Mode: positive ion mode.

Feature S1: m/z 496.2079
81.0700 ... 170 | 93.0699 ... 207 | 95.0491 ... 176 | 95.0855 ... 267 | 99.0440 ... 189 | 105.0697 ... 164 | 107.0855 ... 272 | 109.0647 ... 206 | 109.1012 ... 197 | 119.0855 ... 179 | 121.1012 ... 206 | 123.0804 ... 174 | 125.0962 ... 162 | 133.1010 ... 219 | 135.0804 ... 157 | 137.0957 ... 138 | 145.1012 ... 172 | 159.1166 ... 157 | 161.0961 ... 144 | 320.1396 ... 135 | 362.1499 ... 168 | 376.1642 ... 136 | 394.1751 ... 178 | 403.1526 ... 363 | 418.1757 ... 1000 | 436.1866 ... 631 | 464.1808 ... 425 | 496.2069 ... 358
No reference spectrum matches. Formula candidates: C26H30N3O7+ (score 0.49, explains 100%). Mass differences fit CH4O to 464.1808, C2H4O2 to 436.1866. Low-mass fragments fit 159.1166 C12H15+, 145.1012 C11H13+, 137.0957 C9H13O+, 135.0804 C9H11O+, 133.1010 C10H13+, 125.0962 C8H13O+, 123.0804 C8H11O+, 119.0855 C9H11+, 109.1012 C8H13+, 109.0647 C7H9O+, 107.0855 C8H11+, 105.0697 C8H9+, 99.0440 C5H7O2+, 95.0855 C7H11+, 95.0491 C6H7O+, 93.0699 C7H9+, 81.0700 C6H9+. Retention 9.3 min.

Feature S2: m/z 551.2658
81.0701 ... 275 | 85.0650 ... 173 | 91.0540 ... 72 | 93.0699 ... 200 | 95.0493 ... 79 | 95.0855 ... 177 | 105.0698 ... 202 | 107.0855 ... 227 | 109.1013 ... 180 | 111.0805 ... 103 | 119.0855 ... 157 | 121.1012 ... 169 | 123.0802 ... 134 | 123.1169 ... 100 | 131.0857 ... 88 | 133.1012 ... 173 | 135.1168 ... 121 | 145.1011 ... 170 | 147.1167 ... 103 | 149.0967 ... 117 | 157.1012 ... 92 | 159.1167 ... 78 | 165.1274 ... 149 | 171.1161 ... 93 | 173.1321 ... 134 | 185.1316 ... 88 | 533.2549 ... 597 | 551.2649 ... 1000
C33H35N4O4+; most likely C33H34N4O4 as [M+H]+. No structure assigned. Likely class: Tetrapyrroles and derivatives. This scan alone may not settle the call. Retention 11.3 min.
Assigned peaks: 81.0701 C6H9+; 85.0650 C5H9O+; 91.0540 C7H7+; 93.0699 C7H9+; 95.0493 C6H7O+; 95.0855 C7H11+; 105.0698 C8H9+; 107.0855 C8H11+; 109.1013 C8H13+; 111.0805 C7H11O+; 119.0855 C9H11+; 123.0802 C8H11O+; 123.1169 C9H15+; 131.0857 C10H11+; 133.1012 C10H13+; 135.1168 C10H15+; 145.1011 C11H13+; 147.1167 C11H15+; 149.0967 C10H13O+; 157.1012 C12H13+; 159.1167 C12H15+; 165.1274 C11H17O+; 171.1161 C13H15+; 173.1321 C13H17+; 185.1316 C14H17+; 533.2549 C33H33N4O3+ loss of H2O; 551.2649 C33H35N4O4+ precursor

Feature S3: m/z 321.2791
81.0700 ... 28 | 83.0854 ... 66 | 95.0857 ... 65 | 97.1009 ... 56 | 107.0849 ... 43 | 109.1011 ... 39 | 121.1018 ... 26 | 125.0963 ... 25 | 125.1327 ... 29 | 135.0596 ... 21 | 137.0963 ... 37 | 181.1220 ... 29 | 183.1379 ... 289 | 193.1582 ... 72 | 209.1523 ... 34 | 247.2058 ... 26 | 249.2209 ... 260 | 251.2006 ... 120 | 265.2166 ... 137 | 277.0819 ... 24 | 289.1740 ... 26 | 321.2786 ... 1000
C21H37O2+; most likely C21H36O2 as [M+H]+. No structure assigned. Retention 11.8 min.
Assigned peaks: 81.0700 C6H9+; 83.0854 C6H11+; 95.0857 C7H11+; 97.1009 C7H13+; 107.0849 C8H11+; 109.1011 C8H13+; 125.0963 C8H13O+; 125.1327 C9H17+; 137.0963 C9H13O+; 181.1220 C11H17O2+; 183.1379 C11H19O2+; 193.1582 C13H21O+; 247.2058 C17H27O+ loss of C4H10O; 249.2209 C17H29O+ loss of C4H8O; 251.2006 C16H27O2+ loss of C5H10; 265.2166 C17H29O2+ loss of C4H8; 321.2786 C21H37O2+ precursor

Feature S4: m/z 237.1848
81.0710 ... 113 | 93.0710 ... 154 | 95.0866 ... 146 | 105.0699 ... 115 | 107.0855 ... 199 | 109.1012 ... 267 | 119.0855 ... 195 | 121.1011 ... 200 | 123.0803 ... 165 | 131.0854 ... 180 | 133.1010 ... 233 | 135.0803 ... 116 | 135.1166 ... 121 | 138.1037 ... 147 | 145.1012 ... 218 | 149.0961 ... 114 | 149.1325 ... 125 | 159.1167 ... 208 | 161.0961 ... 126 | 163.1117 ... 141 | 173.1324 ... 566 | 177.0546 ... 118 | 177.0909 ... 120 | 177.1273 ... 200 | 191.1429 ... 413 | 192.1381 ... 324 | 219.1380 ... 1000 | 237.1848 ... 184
C15H25O2+; most likely C15H24O2 as [M+H]+. No structure assigned. Retention 7.8 min.
Assigned peaks: 105.0699 C8H9+; 107.0855 C8H11+; 109.1012 C8H13+; 119.0855 C9H11+; 123.0803 C8H11O+; 133.1010 C10H13+; 135.0803 C9H11O+; 135.1166 C10H15+; 149.0961 C10H13O+ loss of C5H12O; 149.1325 C11H17+ loss of C4H8O2; 159.1167 C12H15+ loss of C3H10O2; 163.1117 C11H15O+ loss of C4H10O; 173.1324 C13H17+ loss of C2H8O2; 177.1273 C12H17O+ loss of C3H8O; 191.1429 C13H19O+ loss of C2H6O; 237.1848 C15H25O2+ precursor

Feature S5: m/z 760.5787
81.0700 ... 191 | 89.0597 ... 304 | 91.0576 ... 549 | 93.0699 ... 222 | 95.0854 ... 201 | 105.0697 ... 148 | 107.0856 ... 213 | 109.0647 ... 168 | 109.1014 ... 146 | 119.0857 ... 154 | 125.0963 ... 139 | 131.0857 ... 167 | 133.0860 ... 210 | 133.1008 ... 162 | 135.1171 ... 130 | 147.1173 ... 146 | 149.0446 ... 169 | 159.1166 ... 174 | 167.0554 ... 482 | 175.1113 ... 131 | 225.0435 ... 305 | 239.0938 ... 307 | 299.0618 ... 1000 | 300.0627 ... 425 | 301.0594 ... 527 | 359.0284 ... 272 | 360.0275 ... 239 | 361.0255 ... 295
Likely siloxane background ion. Retention 11.3 min.

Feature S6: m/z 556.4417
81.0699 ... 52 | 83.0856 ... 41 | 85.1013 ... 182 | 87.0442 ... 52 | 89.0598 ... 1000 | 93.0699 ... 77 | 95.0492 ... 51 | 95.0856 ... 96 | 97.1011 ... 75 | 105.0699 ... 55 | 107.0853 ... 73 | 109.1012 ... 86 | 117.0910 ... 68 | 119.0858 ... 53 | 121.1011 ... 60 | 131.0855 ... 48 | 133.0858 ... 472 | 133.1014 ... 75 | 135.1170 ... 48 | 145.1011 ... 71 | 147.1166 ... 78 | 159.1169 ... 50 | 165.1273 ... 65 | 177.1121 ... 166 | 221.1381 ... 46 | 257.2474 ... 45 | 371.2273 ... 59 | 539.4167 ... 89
[M+NH4]+ of C28H58O9; a weak lead is Octaethylene glycol monododecyl ether, CCCCCCCCCCCCOCCOCCOCCOCCOCCOCCOCCOCCO or something close to it. Likely class: Organooxygen compounds. Retention 11.8 min.
Possible structures for C28H58O9 [M+NH4]+ (probability): Octaethylene glycol monododecyl ether, CCCCCCCCCCCCOCCOCCOCCOCCOCCOCCOCCOCCO, p=33%; other, p=67%
Assigned peaks: 81.0699 C6H9+; 83.0856 C6H11+; 85.1013 C6H13+; 87.0442 C4H7O2+; 89.0598 C4H9O2+; 93.0699 C7H9+; 95.0492 C6H7O+; 95.0856 C7H11+; 97.1011 C7H13+; 105.0699 C8H9+; 107.0853 C8H11+; 109.1012 C8H13+; 117.0910 C6H13O2+; 119.0858 C9H11+; 131.0855 C10H11+; 133.0858 C6H13O3+; 133.1014 C10H13+; 135.1170 C10H15+; 145.1011 C11H13+; 147.1166 C11H15+; 159.1169 C12H15+; 165.1273 C11H17O+; 177.1121 C8H17O4+; 221.1381 C10H21O5+; 257.2474 C16H33O2+; 371.2273 C16H35O9+; 539.4167 C28H59O9+ loss of NH3

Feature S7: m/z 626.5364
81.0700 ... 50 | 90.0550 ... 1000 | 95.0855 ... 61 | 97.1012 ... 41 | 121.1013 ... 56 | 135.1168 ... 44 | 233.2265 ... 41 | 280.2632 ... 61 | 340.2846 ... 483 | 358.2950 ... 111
C37H72NO6+; most likely C37H71NO6 as [M+H]+. No structure assigned. Likely class: Carboxylic acids and derivatives. Retention 12.3 min.
Possible structures for C37H71NO6 [M+H]+ (probability): COC(=O)CNC(=O)CC(CCCCCCCCCCCC(C)C)OC(=O)CC(O)CCCCCCCCCCCC(C)C (in silico), p=22%; other, p=78%
Assigned peaks: 81.0700 C6H9+; 90.0550 C3H8NO2+; 95.0855 C7H11+; 97.1012 C7H13+; 135.1168 C10H15+; 233.2265 C17H29+; 280.2632 C18H34NO+; 340.2846 C20H38NO3+; 358.2950 C20H40NO4+

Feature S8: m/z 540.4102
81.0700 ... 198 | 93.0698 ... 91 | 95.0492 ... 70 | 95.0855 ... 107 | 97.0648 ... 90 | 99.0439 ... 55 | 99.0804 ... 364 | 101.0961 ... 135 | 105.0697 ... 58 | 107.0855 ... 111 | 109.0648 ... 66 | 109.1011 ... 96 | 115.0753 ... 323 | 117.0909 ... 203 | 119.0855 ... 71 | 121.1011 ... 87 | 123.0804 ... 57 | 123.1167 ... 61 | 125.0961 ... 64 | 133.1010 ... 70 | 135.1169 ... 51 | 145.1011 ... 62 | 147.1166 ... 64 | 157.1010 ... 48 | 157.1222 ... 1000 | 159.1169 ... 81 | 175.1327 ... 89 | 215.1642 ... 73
C27H58NO9+; most likely C27H54O9 as [M+NH4]+. No structure assigned. Likely class: Organooxygen compounds. Retention 10.0 min.
Possible structures for C27H54O9 [M+NH4]+ (probability): C=CCOCC(C)OCC(C)OCC(C)OCC(C)OCC(C)OCC(C)OCC(C)OCC(C)O (in silico), p=20%; other, p=80%
Assigned peaks: 81.0700 C6H9+; 93.0698 C7H9+; 95.0492 C6H7O+; 95.0855 C7H11+; 97.0648 C6H9O+; 99.0439 C5H7O2+; 99.0804 C6H11O+; 101.0961 C6H13O+; 105.0697 C8H9+; 107.0855 C8H11+; 109.0648 C7H9O+; 109.1011 C8H13+; 115.0753 C6H11O2+; 117.0909 C6H13O2+; 119.0855 C9H11+; 123.0804 C8H11O+; 123.1167 C9H15+; 125.0961 C8H13O+; 133.1010 C10H13+; 135.1169 C10H15+; 145.1011 C11H13+; 147.1166 C11H15+; 157.1010 C12H13+; 157.1222 C9H17O2+; 159.1169 C12H15+; 175.1327 C9H19O3+; 215.1642 C12H23O3+

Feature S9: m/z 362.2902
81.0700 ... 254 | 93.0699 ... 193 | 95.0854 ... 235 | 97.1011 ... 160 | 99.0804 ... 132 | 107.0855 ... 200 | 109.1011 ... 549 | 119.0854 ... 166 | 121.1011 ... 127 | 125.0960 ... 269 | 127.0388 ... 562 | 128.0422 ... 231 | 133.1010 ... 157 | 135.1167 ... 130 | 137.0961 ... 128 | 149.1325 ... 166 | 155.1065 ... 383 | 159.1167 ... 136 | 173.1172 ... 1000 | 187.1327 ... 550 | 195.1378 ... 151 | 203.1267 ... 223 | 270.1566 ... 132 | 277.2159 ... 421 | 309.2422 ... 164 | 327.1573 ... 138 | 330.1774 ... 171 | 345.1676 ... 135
Likely the lipid FA 19:1;O3 (C19H36O5, [M+NH4]+). Retention 9.0 min.
Assigned peaks: 81.0700 C6H9+; 93.0699 C7H9+; 95.0854 C7H11+; 97.1011 C7H13+; 99.0804 C6H11O+; 107.0855 C8H11+; 109.1011 C8H13+; 119.0854 C9H11+; 125.0960 C8H13O+; 127.0388 C6H7O3+; 133.1010 C10H13+; 135.1167 C10H15+; 137.0961 C9H13O+; 149.1325 C11H17+; 155.1065 C9H15O2+; 159.1167 C12H15+; 173.1172 C9H17O3+; 187.1327 C10H19O3+; 195.1378 C12H19O2+; 277.2159 C18H29O2+ loss of CH11NO3; 309.2422 C19H33O3+ loss of 2 H2O + NH3

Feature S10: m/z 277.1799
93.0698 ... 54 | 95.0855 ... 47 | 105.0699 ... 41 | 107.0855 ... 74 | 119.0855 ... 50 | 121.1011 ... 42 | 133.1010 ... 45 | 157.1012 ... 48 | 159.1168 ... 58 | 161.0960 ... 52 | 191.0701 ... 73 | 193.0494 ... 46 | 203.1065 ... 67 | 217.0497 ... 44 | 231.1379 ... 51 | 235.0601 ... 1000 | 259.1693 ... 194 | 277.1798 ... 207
Composition C17H25O3+; not identified further. Much of the strong signal is not assigned to this ion. Retention 8.5 min.

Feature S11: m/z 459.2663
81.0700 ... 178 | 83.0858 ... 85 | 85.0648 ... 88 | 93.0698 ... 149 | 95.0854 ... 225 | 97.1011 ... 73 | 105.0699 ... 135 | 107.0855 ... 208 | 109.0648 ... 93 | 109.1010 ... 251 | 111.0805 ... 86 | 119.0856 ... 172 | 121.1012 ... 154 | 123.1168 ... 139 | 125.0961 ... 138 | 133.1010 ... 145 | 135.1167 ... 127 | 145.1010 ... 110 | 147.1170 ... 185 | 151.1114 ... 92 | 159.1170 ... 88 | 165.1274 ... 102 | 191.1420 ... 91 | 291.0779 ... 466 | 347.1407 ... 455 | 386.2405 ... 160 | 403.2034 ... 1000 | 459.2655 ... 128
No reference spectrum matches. Formula candidates: C27H40O4P+ (score 0.20, explains 96%). Mass differences fit C4H8 to 403.2034. Low-mass fragments fit 165.1274 C11H17O+, 159.1170 C12H15+, 151.1114 C10H15O+, 147.1170 C11H15+, 145.1010 C11H13+, 135.1167 C10H15+, 133.1010 C10H13+, 125.0961 C8H13O+, 123.1168 C9H15+, 119.0856 C9H11+, 111.0805 C7H11O+, 109.1010 C8H13+, 109.0648 C7H9O+, 107.0855 C8H11+, 105.0699 C8H9+, 97.1011 C7H13+, 95.0854 C7H11+, 93.0698 C7H9+, 85.0648 C5H9O+, 83.0858 C6H11+, 81.0700 C6H9+. Retention 11.4 min.

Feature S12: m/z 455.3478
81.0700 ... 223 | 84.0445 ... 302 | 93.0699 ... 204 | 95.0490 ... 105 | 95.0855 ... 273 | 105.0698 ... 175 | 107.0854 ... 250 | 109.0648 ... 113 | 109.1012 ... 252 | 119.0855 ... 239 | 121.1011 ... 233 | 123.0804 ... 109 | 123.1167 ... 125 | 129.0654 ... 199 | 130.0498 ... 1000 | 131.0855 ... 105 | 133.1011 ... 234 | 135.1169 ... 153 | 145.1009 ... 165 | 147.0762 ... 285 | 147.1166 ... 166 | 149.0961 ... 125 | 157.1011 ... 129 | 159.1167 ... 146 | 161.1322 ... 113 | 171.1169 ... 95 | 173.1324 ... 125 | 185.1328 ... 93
C25H47N2O5+; most likely C25H46N2O5 as [M+H]+. No structure assigned. Likely class: Carboxylic acids and derivatives. This scan alone may not settle the call. Retention 10.7 min.
Assigned peaks: 81.0700 C6H9+; 84.0445 C4H6NO+; 93.0699 C7H9+; 95.0490 C6H7O+; 95.0855 C7H11+; 105.0698 C8H9+; 107.0854 C8H11+; 109.0648 C7H9O+; 109.1012 C8H13+; 119.0855 C9H11+; 123.0804 C8H11O+; 123.1167 C9H15+; 129.0654 C5H9N2O2+; 130.0498 C5H8NO3+; 131.0855 C10H11+; 133.1011 C10H13+; 135.1169 C10H15+; 145.1009 C11H13+; 147.0762 C5H11N2O3+; 147.1166 C11H15+; 149.0961 C10H13O+; 157.1011 C12H13+; 159.1167 C12H15+; 161.1322 C12H17+; 171.1169 C13H15+; 173.1324 C13H17+; 185.1328 C14H17+

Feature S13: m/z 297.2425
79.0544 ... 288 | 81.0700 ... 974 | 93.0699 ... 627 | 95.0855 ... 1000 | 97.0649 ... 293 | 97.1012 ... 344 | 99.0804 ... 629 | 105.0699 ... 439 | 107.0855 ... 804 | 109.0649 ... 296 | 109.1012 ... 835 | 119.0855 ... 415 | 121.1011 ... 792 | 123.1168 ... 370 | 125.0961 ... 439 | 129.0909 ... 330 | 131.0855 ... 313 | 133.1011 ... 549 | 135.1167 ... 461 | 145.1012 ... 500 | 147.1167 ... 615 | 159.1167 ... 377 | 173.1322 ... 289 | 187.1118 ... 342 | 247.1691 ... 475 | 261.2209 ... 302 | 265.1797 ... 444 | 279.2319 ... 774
Likely the lipid FA 18:2;O (C18H32O3, [M+H]+). Retention 9.5 min.
Assigned peaks: 79.0544 C6H7+; 81.0700 C6H9+; 93.0699 C7H9+; 95.0855 C7H11+; 97.0649 C6H9O+; 97.1012 C7H13+; 99.0804 C6H11O+; 105.0699 C8H9+; 107.0855 C8H11+; 109.0649 C7H9O+; 109.1012 C8H13+; 119.0855 C9H11+; 123.1168 C9H15+; 125.0961 C8H13O+; 129.0909 C7H13O2+; 131.0855 C10H11+; 133.1011 C10H13+; 135.1167 C10H15+; 145.1012 C11H13+; 147.1167 C11H15+; 159.1167 C12H15+; 261.2209 C18H29O+ loss of 2 H2O; 279.2319 C18H31O2+ loss of H2O

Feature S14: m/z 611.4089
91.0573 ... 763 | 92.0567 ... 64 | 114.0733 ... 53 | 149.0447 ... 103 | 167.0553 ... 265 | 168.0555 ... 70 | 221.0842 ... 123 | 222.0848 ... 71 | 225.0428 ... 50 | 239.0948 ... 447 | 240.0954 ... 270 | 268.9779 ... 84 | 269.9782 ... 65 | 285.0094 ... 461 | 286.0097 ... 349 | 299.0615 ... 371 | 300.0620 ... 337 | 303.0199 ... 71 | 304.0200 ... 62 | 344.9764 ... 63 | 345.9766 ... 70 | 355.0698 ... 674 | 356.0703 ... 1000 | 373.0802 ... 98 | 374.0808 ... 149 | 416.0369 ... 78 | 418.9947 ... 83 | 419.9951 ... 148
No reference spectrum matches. Formula: undetermined. Low-mass fragments fit 168.0555 C10H6N3+, 149.0447 C5H9O5+. Retention 12.2 min.

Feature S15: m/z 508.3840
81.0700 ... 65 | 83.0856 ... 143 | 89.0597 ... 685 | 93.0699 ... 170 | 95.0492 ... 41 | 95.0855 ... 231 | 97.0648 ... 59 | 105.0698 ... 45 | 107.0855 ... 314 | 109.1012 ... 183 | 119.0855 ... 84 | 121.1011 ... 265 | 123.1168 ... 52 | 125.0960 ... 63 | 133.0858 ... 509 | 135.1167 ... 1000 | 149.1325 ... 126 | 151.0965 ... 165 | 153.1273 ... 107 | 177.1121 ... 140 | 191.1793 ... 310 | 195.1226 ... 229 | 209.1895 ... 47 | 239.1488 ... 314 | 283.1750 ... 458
C26H54NO8+; most likely C26H50O8 as [M+NH4]+. No structure assigned. Retention 9.7 min.
Assigned peaks: 81.0700 C6H9+; 83.0856 C6H11+; 89.0597 C4H9O2+; 93.0699 C7H9+; 95.0492 C6H7O+; 95.0855 C7H11+; 97.0648 C6H9O+; 105.0698 C8H9+; 107.0855 C8H11+; 109.1012 C8H13+; 119.0855 C9H11+; 123.1168 C9H15+; 125.0960 C8H13O+; 133.0858 C6H13O3+; 135.1167 C10H15+; 149.1325 C11H17+; 151.0965 C6H15O4+; 153.1273 C10H17O+; 177.1121 C8H17O4+; 191.1793 C14H23+; 195.1226 C8H19O5+; 209.1895 C14H25O+; 239.1488 C10H23O6+; 283.1750 C12H27O7+

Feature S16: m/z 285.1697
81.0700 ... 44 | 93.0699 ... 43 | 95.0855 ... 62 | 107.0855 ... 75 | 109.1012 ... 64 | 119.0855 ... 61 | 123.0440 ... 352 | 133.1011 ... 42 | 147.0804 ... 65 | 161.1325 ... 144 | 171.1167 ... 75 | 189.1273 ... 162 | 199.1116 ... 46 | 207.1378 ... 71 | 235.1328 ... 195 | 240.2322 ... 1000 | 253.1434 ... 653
C15H25O5+; most likely C15H24O5 as [M+H]+. No structure assigned. Retention 8.7 min.
Assigned peaks: 81.0700 C6H9+; 93.0699 C7H9+; 95.0855 C7H11+; 107.0855 C8H11+; 109.1012 C8H13+; 119.0855 C9H11+; 123.0440 C7H7O2+; 133.1011 C10H13+; 147.0804 C10H11O+; 161.1325 C12H17+; 171.1167 C13H15+; 189.1273 C13H17O+ loss of C2H8O4; 199.1116 C14H15O+ loss of CH10O4; 207.1378 C13H19O2+ loss of C2H6O3; 235.1328 C14H19O3+ loss of CH6O2; 253.1434 C14H21O4+ loss of CH4O

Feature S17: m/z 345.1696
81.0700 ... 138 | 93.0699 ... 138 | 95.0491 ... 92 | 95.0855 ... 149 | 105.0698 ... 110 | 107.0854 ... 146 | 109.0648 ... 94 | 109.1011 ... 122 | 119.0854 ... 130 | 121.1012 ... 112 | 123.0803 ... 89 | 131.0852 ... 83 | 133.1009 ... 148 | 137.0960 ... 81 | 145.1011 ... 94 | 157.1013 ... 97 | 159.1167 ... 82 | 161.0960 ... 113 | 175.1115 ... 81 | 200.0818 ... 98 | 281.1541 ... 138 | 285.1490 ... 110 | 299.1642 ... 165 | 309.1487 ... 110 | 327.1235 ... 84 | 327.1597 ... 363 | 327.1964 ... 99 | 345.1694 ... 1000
Composition C20H25O5+; not identified further. This scan alone may not settle the call. Retention 7.9 min.
Assigned peaks: 81.0700 C6H9+; 93.0699 C7H9+; 95.0491 C6H7O+; 95.0855 C7H11+; 105.0698 C8H9+; 107.0854 C8H11+; 109.0648 C7H9O+; 109.1011 C8H13+; 119.0854 C9H11+; 123.0803 C8H11O+; 131.0852 C10H11+; 133.1009 C10H13+; 137.0960 C9H13O+; 145.1011 C11H13+; 157.1013 C12H13+; 159.1167 C12H15+; 161.0960 C11H13O+; 175.1115 C12H15O+; 281.1541 C19H21O2+ loss of CH2O2 + H2O; 285.1490 C18H21O3+ loss of C2H4O2; 299.1642 C19H23O3+ loss of CH2O2; 309.1487 C20H21O3+ loss of 2 H2O; 327.1597 C20H23O4+ loss of H2O; 345.1694 C20H25O5+ precursor

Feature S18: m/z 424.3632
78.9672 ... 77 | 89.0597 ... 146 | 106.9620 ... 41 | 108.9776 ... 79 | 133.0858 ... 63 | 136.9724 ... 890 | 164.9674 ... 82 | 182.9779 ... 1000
Composition C22H50NO6+; not identified further. Much of the strong signal is not assigned to this ion. Retention 11.6 min.

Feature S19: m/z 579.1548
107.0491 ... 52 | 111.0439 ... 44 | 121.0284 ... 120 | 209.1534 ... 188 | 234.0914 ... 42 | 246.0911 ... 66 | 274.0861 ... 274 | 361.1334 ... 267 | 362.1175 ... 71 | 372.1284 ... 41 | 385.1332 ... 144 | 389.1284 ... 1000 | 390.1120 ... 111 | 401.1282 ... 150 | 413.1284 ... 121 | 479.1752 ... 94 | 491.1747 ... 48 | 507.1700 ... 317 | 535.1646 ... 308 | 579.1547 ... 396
Tentative composition C36H23N2O6+. Retention 9.7 min.
Assigned peaks: 107.0491 C7H7O+; 111.0439 C6H7O2+; 121.0284 C7H5O2+; 234.0914 C16H12NO+; 246.0911 C17H12NO+; 274.0861 C18H12NO2+; 361.1334 C25H17N2O+; 362.1175 C25H16NO2+; 385.1332 C27H17N2O+; 389.1284 C26H17N2O2+; 390.1120 C26H16NO3+; 401.1282 C27H17N2O2+; 413.1284 C28H17N2O2+; 479.1752 C33H23N2O2+ loss of C3O4; 491.1747 C34H23N2O2+ loss of C2O4; 507.1700 C34H23N2O3+ loss of C2O3; 535.1646 C35H23N2O4+ loss of CO2; 579.1547 C36H23N2O6+ precursor

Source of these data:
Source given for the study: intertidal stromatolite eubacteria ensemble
Instrument: Q Exactive
Site: S10
Material: pool water (dissolved organic matter)
Method: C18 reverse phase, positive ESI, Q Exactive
Extract: methanol (100%)
Setting: stromatolite barrage pool
Dataset: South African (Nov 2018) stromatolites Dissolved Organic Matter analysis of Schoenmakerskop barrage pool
